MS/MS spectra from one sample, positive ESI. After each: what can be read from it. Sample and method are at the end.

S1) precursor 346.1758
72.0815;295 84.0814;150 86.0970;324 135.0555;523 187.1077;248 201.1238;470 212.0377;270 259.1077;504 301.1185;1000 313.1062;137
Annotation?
Candidate ion formulas, none certain: C18H24N3O4+ (79% of fragment height). The first would be C18H23N3O4 as [M+H]+. Assuming C18H24N3O4+: main product ions: 301.1185 C16H17N2O4+, 259.1077 C14H15N2O3+, 201.1238 C9H17N2O3+, 187.1077 C8H15N2O3+, 135.0555 C7H7N2O+, 86.0970 C5H12N+, 84.0814 C5H10N+, 72.0815 C4H10N+. Precursor loses C2H7N to 301.1185. RT 129 s.

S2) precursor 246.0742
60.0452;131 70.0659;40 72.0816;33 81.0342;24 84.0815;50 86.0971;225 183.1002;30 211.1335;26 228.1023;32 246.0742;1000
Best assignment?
Ion formula C11H13NNaO4+; adduct and structure open. This ion alone may not settle the call. RT 130 s.

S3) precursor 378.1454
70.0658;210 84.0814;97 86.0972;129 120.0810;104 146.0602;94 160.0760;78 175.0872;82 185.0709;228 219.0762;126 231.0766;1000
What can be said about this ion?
Candidate ion formulas, none certain: C21H20N3O4+ (96% of fragment height). Fragments with one fitting formula: 120.0810 C8H10N+, 86.0972 C5H12N+, 84.0814 C5H10N+, 70.0658 C4H8N+. RT 132 s.

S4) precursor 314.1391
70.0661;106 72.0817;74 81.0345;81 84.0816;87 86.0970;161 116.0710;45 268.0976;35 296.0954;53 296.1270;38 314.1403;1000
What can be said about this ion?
Tentative composition C18H20NO4+. RT 132 s.
Annotated peaks: 70.0661: C4H8N+; 72.0817: C4H10N+; 81.0345: C5H5O+; 84.0816: C5H10N+; 86.0970: C5H12N+; 116.0710: C5H10NO2+ loss of C13H10O2; 268.0976: C16H14NO3+ loss of C2H6O; 314.1403: C18H20NO4+ precursor

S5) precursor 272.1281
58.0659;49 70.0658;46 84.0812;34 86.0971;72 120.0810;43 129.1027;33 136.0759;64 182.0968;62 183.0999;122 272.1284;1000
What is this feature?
Tentative composition C16H18NO3+. A better scan would help confirm this. RT 132 s.
Annotated peaks: 58.0659: C3H8N+; 70.0658: C4H8N+; 84.0812: C5H10N+ loss of C11H8O3; 86.0971: C5H12N+ loss of C11H6O3; 120.0810: C8H10N+ loss of C8H8O3; 136.0759: C8H10NO+ loss of C8H8O2; 182.0968: C13H12N+ loss of C3H6O3; 272.1284: C16H18NO3+ precursor

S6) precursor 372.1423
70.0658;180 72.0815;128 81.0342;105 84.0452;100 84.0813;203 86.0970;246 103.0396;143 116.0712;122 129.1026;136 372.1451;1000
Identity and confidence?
Fragments with one fitting formula: 129.1026 C6H13N2O+, 116.0712 C5H10NO2+, 103.0396 C4H7O3+, 86.0970 C5H12N+, 84.0813 C5H10N+, 84.0452 C4H6NO+, 81.0342 C5H5O+, 72.0815 C4H10N+, 70.0658 C4H8N+. RT 133 s.

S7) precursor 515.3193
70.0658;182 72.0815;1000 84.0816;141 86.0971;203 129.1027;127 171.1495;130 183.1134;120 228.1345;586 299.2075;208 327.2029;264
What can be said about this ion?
Ion C23H43N6O7+, likely [M+H]+ of C23H42N6O7; structure open. RT 135 s.
Chance of each structure for C23H42N6O7 [M+H]+: CC(NC(=O)C(NC(=O)C(C)NC(=O)CNC(=O)C(NC(=O)C(N)C(C)C)C(C)C)C(C)C)C(=O)O (in silico) (13%); other (87%)
Annotated peaks: 70.0658: C4H8N+; 72.0815: C4H10N+; 84.0816: C5H10N+; 86.0971: C5H12N+; 129.1027: C6H13N2O+; 171.1495: C9H19N2O+; 183.1134: C9H15N2O2+; 228.1345: C10H18N3O3+; 299.2075: C14H27N4O3+; 327.2029: C15H27N4O4+ loss of C8H16N2O3

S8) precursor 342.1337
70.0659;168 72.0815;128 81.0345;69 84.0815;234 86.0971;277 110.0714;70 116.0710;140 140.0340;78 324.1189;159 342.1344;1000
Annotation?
Fragments with one fitting formula: 140.0340 C6H6NO3+, 116.0710 C5H10NO2+, 110.0714 C5H8N3+, 86.0971 C5H12N+, 84.0815 C5H10N+, 72.0815 C4H10N+, 70.0659 C4H8N+. RT 136 s.

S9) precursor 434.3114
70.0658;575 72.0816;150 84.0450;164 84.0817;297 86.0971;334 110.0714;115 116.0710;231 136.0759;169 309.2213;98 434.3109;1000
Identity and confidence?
Fragments with one fitting formula: 136.0759 C8H10NO+, 116.0710 C5H10NO2+, 110.0714 C5H8N3+, 86.0971 C5H12N+, 84.0450 C4H6NO+, 72.0816 C4H10N+, 70.0658 C4H8N+. RT 137 s.

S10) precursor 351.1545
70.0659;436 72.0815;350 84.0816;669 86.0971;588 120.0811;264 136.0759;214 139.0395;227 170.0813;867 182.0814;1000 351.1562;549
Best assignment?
Ion C17H23N2O6+, likely [M+H]+ of C17H22N2O6; structure open. Likely class: Carboxylic acids and derivatives. RT 137 s.
Annotated peaks: 70.0659: C4H8N+; 72.0815: C4H10N+; 84.0816: C5H10N+; 86.0971: C5H12N+; 120.0811: C8H10N+; 136.0759: C8H10NO+; 139.0395: C7H7O3+; 170.0813: C8H12NO3+ loss of C9H11NO3; 182.0814: C9H12NO3+ loss of C8H11NO3; 351.1562: C17H23N2O6+ precursor

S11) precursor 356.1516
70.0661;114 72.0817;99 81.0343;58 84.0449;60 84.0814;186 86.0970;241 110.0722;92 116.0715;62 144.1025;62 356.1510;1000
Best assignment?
Fragments with one fitting formula: 144.1025 C7H14NO2+, 116.0715 C5H10NO2+, 86.0970 C5H12N+, 84.0814 C5H10N+, 84.0449 C4H6NO+, 81.0343 C5H5O+. RT 138 s.

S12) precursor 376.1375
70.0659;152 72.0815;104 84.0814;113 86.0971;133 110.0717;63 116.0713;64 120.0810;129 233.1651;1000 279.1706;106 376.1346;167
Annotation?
Tentative composition C17H23NNaO7+. The call may need more than this one scan. RT 138 s.

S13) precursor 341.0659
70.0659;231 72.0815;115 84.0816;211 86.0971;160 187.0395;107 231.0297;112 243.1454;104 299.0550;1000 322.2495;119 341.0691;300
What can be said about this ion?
Candidate ion formulas, none certain: C10H17N2O9S+ (73% of fragment height). Precursor loses C2H2O to 299.0550. Fragments with one fitting formula: 86.0971 C5H12N+, 84.0816 C5H10N+, 72.0815 C4H10N+, 70.0659 C4H8N+. RT 139 s.

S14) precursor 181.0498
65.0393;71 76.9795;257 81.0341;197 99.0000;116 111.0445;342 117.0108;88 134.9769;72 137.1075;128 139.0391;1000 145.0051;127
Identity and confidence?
Ion C9H9O4+, likely [M+H]+ of C9H8O4; structure open. RT 140 s.
Annotated peaks: 65.0393: C5H5+ loss of C4H4O4; 81.0341: C5H5O+ loss of C4H4O3; 111.0445: C6H7O2+ loss of C3H2O2; 139.0391: C7H7O3+ loss of C2H2O

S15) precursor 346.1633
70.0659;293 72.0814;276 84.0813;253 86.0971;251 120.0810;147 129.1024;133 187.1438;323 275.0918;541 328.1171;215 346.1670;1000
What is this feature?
Fragments with one fitting formula: 129.1024 C6H13N2O+, 120.0810 C8H10N+, 86.0971 C5H12N+, 84.0813 C5H10N+, 72.0814 C4H10N+, 70.0659 C4H8N+. RT 141 s.

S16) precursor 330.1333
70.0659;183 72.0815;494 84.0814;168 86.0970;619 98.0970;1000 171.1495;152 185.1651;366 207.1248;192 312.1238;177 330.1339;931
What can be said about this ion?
Precursor loses H2O to 312.1238. Fragments with one fitting formula: 171.1495 C9H19N2O+, 98.0970 C6H12N+, 86.0970 C5H12N+, 84.0814 C5H10N+, 72.0815 C4H10N+, 70.0659 C4H8N+. RT 141 s.

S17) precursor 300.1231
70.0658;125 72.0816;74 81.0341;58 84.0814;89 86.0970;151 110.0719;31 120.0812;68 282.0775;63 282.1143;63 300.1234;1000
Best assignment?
Precursor loses H2O to 282.1143. Fragments with one fitting formula: 120.0812 C8H10N+, 86.0970 C5H12N+, 84.0814 C5H10N+, 81.0341 C5H5O+, 72.0816 C4H10N+, 70.0658 C4H8N+. RT 141 s.

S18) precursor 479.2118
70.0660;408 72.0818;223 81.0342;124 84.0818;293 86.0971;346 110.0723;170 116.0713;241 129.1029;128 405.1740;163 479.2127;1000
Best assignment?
Fragments with one fitting formula: 129.1029 C6H13N2O+, 116.0713 C5H10NO2+, 86.0971 C5H12N+, 81.0342 C5H5O+. RT 141 s.

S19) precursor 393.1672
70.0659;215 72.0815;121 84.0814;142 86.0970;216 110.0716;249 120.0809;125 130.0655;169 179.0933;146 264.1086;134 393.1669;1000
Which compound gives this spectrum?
Candidate ion formulas, none certain: C20H21N6O3+ (89% of fragment height). Fragments with one fitting formula: 130.0655 C9H8N+, 120.0809 C8H10N+, 110.0716 C5H8N3+, 86.0970 C5H12N+, 84.0814 C5H10N+, 72.0815 C4H10N+, 70.0659 C4H8N+. RT 142 s.

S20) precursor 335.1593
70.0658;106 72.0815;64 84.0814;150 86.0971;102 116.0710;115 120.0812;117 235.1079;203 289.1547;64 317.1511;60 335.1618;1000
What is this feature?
Tentative composition C17H23N2O5+. RT 142 s.
Annotated peaks: 70.0658: C4H8N+; 72.0815: C4H10N+; 84.0814: C5H10N+; 86.0971: C5H12N+; 116.0710: C5H10NO2+; 120.0812: C8H10N+; 235.1079: C12H15N2O3+ loss of C5H8O2; 289.1547: C16H21N2O3+ loss of CH2O2; 317.1511: C17H21N2O4+ loss of H2O; 335.1618: C17H23N2O5+ precursor

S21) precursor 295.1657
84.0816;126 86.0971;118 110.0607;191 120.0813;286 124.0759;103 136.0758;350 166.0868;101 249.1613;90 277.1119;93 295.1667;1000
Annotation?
Ion C15H23N2O4+, likely [M+H]+ of C15H22N2O4; structure open. RT 143 s.
Chance of each structure for C15H22N2O4 [M+H]+: H-Leu-Tyr-OH, CC(C)CC(N)C(=O)NC(Cc1ccc(O)cc1)C(=O)O (6%); H-Tyr-Leu-OH, CC(C)CC(NC(=O)C(N)Cc1ccc(O)cc1)C(=O)O (4%); other (90%)
Annotated peaks: 84.0816: C5H10N+; 86.0971: C5H12N+; 110.0607: C6H8NO+ loss of C9H15NO3; 120.0813: C8H10N+ loss of C7H13NO4; 124.0759: C7H10NO+ loss of C8H13NO3; 136.0758: C8H10NO+ loss of C7H13NO3; 166.0868: C9H12NO2+ loss of C6H11NO2; 249.1613: C14H21N2O2+ loss of CH2O2; 295.1667: C15H23N2O4+ precursor

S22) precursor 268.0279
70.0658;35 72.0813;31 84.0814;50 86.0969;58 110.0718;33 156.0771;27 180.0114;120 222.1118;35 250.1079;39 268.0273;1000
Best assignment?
Candidate ion formulas, none certain: C13H12Cl2NO+ (55% of fragment height). RT 144 s.

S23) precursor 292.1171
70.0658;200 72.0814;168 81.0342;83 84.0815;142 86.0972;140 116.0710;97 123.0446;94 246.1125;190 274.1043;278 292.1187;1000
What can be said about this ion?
Precursor loses CH2O2 to 246.1125. Fragments with one fitting formula: 123.0446 C7H7O2+, 116.0710 C5H10NO2+, 86.0972 C5H12N+, 84.0815 C5H10N+, 81.0342 C5H5O+, 72.0814 C4H10N+, 70.0658 C4H8N+. RT 144 s.

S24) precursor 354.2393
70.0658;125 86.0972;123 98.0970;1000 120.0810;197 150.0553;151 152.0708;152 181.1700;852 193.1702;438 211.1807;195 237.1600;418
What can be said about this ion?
Ion C18H32N3O4+, likely [M+H]+ of C18H31N3O4; structure open. RT 145 s.
Annotated peaks: 70.0658: C4H8N+; 86.0972: C5H12N+; 98.0970: C6H12N+; 120.0810: C8H10N+; 150.0553: C8H8NO2+; 152.0708: C8H10NO2+; 181.1700: C11H21N2+ loss of C7H11NO4; 193.1702: C12H21N2+ loss of C6H11NO4; 211.1807: C12H23N2O+ loss of C6H9NO3; 237.1600: C13H21N2O2+ loss of C5H11NO2

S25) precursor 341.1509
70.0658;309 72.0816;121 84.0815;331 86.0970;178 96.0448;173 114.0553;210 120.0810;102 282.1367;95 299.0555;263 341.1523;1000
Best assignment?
Fragments with one fitting formula: 120.0810 C8H10N+, 114.0553 C5H8NO2+, 96.0448 C5H6NO+, 86.0970 C5H12N+, 84.0815 C5H10N+, 72.0816 C4H10N+, 70.0658 C4H8N+. RT 145 s.

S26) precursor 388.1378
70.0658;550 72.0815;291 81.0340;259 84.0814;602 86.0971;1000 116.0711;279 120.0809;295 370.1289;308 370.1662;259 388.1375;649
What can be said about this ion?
Precursor loses H2O to 370.1289. Fragments with one fitting formula: 120.0809 C8H10N+, 116.0711 C5H10NO2+, 86.0971 C5H12N+, 84.0814 C5H10N+, 81.0340 C5H5O+, 72.0815 C4H10N+, 70.0658 C4H8N+. RT 146 s.

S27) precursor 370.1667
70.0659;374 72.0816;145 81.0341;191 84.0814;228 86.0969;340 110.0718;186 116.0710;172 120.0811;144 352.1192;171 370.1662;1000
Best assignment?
Fragments with one fitting formula: 120.0811 C8H10N+, 116.0710 C5H10NO2+, 110.0718 C5H8N3+, 86.0969 C5H12N+, 84.0814 C5H10N+, 81.0341 C5H5O+, 72.0816 C4H10N+, 70.0659 C4H8N+. RT 146 s.

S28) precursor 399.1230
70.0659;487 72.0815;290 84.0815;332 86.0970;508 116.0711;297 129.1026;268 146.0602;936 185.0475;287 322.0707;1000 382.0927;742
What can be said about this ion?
Fragments with one fitting formula: 129.1026 C6H13N2O+, 116.0711 C5H10NO2+, 86.0970 C5H12N+, 84.0815 C5H10N+, 72.0815 C4H10N+, 70.0659 C4H8N+. RT 147 s.

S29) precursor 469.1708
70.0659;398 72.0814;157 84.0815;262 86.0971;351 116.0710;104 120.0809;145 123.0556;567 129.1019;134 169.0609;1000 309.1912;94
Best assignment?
Fragments with one fitting formula: 169.0609 C7H9N2O3+, 123.0556 C6H7N2O+, 120.0809 C8H10N+, 116.0710 C5H10NO2+, 86.0971 C5H12N+, 84.0815 C5H10N+, 72.0814 C4H10N+, 70.0659 C4H8N+. RT 148 s.

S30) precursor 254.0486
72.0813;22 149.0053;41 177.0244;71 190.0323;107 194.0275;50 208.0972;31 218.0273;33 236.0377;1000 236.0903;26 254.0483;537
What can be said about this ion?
Ion C11H12NO4S+, likely [M+H]+ of C11H11NO4S; structure open. RT 148 s.
Annotated peaks: 149.0053: C8H5OS+ loss of C3H7NO3; 190.0323: C10H8NOS+ loss of CH2O2 + H2O; 194.0275: C9H8NO2S+ loss of C2H4O2; 236.0377: C11H10NO3S+ loss of H2O; 254.0483: C11H12NO4S+ precursor

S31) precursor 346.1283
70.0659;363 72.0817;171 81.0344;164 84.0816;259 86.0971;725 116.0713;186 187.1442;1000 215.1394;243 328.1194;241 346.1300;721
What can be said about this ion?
Precursor loses H2O to 328.1194. Fragments with one fitting formula: 116.0713 C5H10NO2+, 86.0971 C5H12N+, 84.0816 C5H10N+, 70.0659 C4H8N+. RT 149 s.

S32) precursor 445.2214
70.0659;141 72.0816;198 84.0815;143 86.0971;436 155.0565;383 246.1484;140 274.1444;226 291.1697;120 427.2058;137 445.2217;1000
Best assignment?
Candidate ion formulas, none certain: C24H30N4NaO3+ (91% of fragment height). Fragments with one fitting formula: 86.0971 C5H12N+, 84.0815 C5H10N+, 72.0816 C4H10N+, 70.0659 C4H8N+. RT 150 s.

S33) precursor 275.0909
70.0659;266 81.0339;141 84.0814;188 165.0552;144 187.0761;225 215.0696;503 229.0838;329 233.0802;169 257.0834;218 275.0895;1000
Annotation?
Precursor loses C2H2O to 233.0802, C2H4O2 to 215.0696. Fragments with one fitting formula: 84.0814 C5H10N+, 81.0339 C5H5O+, 70.0659 C4H8N+. RT 152 s.

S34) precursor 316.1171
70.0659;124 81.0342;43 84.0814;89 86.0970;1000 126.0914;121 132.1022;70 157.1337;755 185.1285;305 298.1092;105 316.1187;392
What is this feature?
Tentative composition C17H18NO5+. This ion alone may not settle the call. RT 152 s.
Annotated peaks: 70.0659: C4H8N+; 81.0342: C5H5O+; 84.0814: C5H10N+; 86.0970: C5H12N+; 126.0914: C7H12NO+ loss of C10H6O4; 298.1092: C17H16NO4+ loss of H2O; 316.1187: C17H18NO5+ precursor

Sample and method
Species: Homo sapiens
Acquired on: Q Exactive
Sample: extract: methanol-water (1:1); clinical group: rheumatoid arthritis; material: feces; time: visit T1; method: C18 reverse phase, ESI positive, Q Exactive; treatment: anti-inflammatory diet
Data set: Pilot Anti-inflammatory Diet in Rheumatoid Arthritis Patients with Active Disease
